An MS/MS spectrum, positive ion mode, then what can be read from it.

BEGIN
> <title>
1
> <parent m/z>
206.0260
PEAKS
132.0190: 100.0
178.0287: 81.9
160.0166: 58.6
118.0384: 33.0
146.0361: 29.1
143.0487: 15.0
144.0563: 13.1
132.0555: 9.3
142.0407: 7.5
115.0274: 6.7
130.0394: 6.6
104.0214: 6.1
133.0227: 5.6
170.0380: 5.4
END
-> Low-mass fragments fit 132.0555 C7H6N3+, 130.0394 C7H4N3+. It comes off at 61 s.

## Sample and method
Source given for the study: Several mushrooms species
Instrument: impact HD
Study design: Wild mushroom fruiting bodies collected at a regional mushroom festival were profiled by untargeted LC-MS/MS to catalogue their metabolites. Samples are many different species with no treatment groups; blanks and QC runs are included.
Run details: setting: wild collected, mushroom festival, rural; material: mushroom fruiting body tissue; extract: methanol
Data set: Mount Pisgah Mushrooms 2019 Samples
